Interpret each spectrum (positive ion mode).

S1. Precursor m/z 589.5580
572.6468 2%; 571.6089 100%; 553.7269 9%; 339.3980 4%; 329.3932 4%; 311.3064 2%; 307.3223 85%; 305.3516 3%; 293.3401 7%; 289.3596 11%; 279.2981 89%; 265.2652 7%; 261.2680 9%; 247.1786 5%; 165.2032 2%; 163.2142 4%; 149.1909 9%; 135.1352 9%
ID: Best ion formula, uncertain: C39H73O3+. This scan alone may not settle the call. Some main peaks are unassigned, so the spectrum may be mixed. Elutes at 23.2 min.

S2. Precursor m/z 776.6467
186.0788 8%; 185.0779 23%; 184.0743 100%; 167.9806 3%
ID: Likely the lipid PC O-36:1 (C44H88NO7P, [M+H]+). What was isolated is the M+2 isotope of that ion. Elutes at 23.2 min.

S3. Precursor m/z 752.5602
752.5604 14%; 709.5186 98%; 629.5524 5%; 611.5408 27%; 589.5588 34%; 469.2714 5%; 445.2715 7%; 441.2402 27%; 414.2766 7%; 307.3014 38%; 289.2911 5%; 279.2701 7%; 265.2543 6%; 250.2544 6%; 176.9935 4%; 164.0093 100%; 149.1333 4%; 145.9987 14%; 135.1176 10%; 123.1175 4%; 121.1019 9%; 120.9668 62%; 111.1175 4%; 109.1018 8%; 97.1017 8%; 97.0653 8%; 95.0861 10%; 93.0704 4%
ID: Ion C41H80NNaO7P+, likely [M+Na]+ of C41H80NO7P; structure open. This scan alone may not settle the call. Elutes at 23.2 min.
Fragment ions: 752.5604: C41H80NNaO7P+ (precursor) | 709.5186: C39H75NaO7P+ (C2H5N lost) | 629.5524: C39H74NaO4+ | 611.5408: C39H72NaO3+ | 589.5588: C39H73O3+ | 469.2714: C23H43NaO6P+ | 445.2715: C21H43NaO6P+ | 441.2402: C21H39NaO6P+ | 414.2766: C20H42NNaO4P+ | 307.3014: C21H39O+ | 289.2911: C21H37+ | 279.2701: C19H35O+ | 265.2543: C18H33O+ | 250.2544: C17H32N+ | 176.9935: C3H7NaO5P+ | 164.0093: C2H8NNaO4P+ | 149.1333: C11H17+ | 145.9987: C2H6NNaO3P+ | 135.1176: C10H15+ | 121.1019: C9H13+ | 111.1175: C8H15+ | 109.1018: C8H13+ | 97.1017: C7H13+ | 97.0653: C6H9O+ | 95.0861: C7H11+

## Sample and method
Sample origin: Homo sapiens
Acquired on: LTQ Orbitrap Velos
Run details: treatment: viral protein NSP6 plasmid; time: 48 h; material: cells; strain: HEK293T
Project: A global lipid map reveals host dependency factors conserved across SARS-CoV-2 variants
